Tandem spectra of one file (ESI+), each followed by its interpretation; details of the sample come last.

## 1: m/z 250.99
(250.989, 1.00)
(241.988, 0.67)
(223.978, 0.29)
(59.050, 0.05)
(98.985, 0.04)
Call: Likely inorganic or metal-containing ion. Confidence 0.80. RT = 7.2 min

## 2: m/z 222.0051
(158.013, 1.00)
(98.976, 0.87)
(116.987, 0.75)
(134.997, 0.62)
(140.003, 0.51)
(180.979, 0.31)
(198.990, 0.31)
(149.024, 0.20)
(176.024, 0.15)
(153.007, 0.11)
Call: Probably not a sample metabolite as such: calcium adduct ion, CaC6H9NO4Na+. Confidence 0.94. RT = 7.3 min

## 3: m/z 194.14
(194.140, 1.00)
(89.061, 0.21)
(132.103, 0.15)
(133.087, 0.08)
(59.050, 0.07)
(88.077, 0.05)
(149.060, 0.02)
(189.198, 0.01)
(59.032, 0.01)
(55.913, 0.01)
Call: Small ions: 133.087 C6H13O3+, 132.103 C6H14NO2+, 89.061 C4H9O2+, 88.077 C4H10NO+. Commonly read as 133.087 (polyethylene glycol unit), 89.061 (polyethylene glycol unit), though other structures fit. RT = 7.5 min

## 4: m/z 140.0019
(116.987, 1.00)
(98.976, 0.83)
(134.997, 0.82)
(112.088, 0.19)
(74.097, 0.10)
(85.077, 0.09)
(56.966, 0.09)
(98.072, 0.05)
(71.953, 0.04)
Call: Likely inorganic or metal-containing ion. Confidence 0.80. RT = 7.3 min

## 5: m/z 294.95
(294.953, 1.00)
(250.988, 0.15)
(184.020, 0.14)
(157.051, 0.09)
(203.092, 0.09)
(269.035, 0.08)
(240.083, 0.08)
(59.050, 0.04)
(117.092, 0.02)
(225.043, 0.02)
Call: Not annotated. RT = 5.1 min

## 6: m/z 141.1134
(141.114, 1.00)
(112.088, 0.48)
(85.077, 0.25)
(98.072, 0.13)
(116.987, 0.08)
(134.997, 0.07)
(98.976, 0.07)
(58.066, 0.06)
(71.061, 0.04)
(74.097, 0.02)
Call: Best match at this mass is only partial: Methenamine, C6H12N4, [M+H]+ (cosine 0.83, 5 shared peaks). Small ions: 112.088 C5H10N3+, 85.077 C4H9N2+. RT = 7.0 min

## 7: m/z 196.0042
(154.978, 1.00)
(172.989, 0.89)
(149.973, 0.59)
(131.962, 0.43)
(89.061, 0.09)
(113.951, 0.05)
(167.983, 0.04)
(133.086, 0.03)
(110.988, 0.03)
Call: Likely inorganic or metal-containing ion. Confidence 0.80. RT = 7.6 min

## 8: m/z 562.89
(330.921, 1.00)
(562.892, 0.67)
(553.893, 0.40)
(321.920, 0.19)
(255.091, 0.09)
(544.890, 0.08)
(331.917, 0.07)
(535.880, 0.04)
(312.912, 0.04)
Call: Likely inorganic or metal-containing ion. Confidence 0.80. RT = 5.4 min

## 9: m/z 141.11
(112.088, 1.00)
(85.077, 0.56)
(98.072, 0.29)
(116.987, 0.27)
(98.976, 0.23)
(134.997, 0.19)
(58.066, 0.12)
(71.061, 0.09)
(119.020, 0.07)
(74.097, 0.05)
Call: Unknown. RT = 7.7 min

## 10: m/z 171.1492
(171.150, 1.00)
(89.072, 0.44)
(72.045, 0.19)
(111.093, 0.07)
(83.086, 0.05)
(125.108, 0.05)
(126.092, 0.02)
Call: Small ions: 126.092 C7H12NO+, 125.108 C7H13N2+, 111.093 C6H11N2+, 89.072 C3H9N2O+, 83.086 C6H11+. RT = 6.9 min

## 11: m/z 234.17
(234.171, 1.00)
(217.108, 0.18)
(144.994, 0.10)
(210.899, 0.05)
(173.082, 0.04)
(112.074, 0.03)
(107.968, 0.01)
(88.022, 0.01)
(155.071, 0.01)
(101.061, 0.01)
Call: Small ions: 101.061 C5H9O2+. RT = 5.6 min

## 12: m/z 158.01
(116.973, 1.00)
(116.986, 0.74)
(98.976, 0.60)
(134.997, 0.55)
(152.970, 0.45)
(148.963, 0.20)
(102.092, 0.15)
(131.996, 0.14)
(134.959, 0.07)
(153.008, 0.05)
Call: Likely inorganic or metal-containing ion. Confidence 0.80. RT = 7.3 min

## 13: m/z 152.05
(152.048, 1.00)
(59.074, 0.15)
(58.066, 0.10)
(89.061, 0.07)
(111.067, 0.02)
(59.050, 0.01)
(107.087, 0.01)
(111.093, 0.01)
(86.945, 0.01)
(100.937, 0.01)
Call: Small ions: 89.061 C4H9O2+. Commonly read as 89.061 (polyethylene glycol unit), though other structures fit. RT = 5.0 min

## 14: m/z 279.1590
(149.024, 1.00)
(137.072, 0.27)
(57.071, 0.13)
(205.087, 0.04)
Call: Unassigned. RT = 6.7 min

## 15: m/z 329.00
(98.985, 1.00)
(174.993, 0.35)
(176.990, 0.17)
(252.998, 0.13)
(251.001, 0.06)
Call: Unknown. RT = 6.6 min

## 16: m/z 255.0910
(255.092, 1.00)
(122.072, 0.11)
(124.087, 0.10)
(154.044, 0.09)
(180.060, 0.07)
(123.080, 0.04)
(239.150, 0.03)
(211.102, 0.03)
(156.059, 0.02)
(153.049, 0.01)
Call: Small ions: 124.087 C6H10N3+, 122.072 C6H8N3+. RT = 5.0 min

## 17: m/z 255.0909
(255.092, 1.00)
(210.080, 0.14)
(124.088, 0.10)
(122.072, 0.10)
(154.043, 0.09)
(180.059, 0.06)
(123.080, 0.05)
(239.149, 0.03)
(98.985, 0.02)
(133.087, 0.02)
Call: Small ions: 133.087 C6H13O3+, 124.088 C6H10N3+, 122.072 C6H8N3+. RT = 5.7 min

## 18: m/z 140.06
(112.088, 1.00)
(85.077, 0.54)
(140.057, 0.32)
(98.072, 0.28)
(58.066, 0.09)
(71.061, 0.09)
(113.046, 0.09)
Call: Small ions: 71.061 C3H7N2+. RT = 5.3 min

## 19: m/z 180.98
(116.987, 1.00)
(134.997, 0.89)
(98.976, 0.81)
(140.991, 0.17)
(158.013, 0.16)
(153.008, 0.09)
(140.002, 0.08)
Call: Probably not a sample metabolite as such: calcium adduct ion, CaC4H3N3O3+. Confidence 0.65. RT = 7.2 min

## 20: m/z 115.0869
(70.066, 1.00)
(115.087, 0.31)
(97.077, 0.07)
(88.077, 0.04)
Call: Small ions: 97.077 C5H9N2+. RT = 6.8 min

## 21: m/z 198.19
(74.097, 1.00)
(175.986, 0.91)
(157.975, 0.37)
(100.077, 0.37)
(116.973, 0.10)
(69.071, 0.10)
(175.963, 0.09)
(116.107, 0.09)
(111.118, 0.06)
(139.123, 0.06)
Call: Unassigned. RT = 6.7 min

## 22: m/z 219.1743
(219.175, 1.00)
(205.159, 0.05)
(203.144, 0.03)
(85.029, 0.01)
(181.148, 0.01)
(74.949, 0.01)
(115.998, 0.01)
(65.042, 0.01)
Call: No confident match or formula. RT = 5.8 min

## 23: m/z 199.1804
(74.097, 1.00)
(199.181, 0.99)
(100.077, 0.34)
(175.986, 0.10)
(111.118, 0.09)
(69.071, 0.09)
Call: Small ions: 111.118 C8H15+, 100.077 C5H10NO+. RT = 5.7 min

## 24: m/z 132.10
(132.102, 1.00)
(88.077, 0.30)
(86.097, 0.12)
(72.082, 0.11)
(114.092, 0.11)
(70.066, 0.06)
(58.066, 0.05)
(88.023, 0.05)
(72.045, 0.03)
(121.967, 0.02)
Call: Small ions: 88.077 C4H10NO+. RT = 6.3 min

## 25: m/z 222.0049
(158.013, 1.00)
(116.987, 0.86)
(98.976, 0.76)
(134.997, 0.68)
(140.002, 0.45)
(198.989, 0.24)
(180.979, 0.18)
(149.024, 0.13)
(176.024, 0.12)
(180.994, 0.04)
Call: Probably not a sample metabolite as such: calcium adduct ion, CaC6H9NO4Na+. Confidence 0.94. RT = 7.6 min

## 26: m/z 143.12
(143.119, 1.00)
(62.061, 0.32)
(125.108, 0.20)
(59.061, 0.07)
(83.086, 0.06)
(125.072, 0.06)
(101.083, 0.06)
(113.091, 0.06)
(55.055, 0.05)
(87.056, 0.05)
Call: Small ions: 125.108 C7H13N2+, 87.056 C3H7N2O+, 83.086 C6H11+. RT = 6.7 min

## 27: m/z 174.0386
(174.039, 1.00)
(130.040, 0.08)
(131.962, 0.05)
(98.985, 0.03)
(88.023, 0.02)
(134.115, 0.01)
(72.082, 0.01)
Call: Not annotated. RT = 7.6 min

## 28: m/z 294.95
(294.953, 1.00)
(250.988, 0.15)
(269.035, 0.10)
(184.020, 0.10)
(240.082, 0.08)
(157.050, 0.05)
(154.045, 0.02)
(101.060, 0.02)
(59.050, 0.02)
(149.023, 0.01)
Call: No confident match or formula. RT = 5.5 min

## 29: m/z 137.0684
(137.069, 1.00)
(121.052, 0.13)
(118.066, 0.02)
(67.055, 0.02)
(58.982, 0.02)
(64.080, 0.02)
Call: Small ions: 121.052 C5H5N4+, 67.055 C5H7+. RT = 6.6 min

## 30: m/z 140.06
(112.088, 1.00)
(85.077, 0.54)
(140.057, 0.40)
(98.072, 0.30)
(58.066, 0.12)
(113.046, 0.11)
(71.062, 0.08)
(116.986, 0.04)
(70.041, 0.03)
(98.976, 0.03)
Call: Unknown. RT = 6.0 min

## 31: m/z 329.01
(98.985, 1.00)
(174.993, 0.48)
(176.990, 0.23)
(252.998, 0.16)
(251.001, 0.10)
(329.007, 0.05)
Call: No confident match or formula. RT = 6.4 min

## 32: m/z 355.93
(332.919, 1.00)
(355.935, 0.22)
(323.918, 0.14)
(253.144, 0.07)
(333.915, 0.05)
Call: Likely inorganic or metal-containing ion. Confidence 0.80. RT = 6.5 min

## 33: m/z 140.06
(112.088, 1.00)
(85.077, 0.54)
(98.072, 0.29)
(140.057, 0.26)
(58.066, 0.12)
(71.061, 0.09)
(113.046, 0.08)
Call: Not annotated. RT = 4.9 min

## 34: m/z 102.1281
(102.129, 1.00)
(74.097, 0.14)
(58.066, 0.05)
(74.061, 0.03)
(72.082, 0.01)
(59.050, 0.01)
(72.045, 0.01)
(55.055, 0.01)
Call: Not annotated. RT = 6.0 min

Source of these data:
MS platform: Q Exactive
Preparation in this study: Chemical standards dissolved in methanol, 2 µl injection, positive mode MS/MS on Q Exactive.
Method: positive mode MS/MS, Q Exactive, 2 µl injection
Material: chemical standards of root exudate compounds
Run type: standard
Extract: methanol
Project: Library of exudate compounds
Tags: Exudates, compounds, LCMS
Accession: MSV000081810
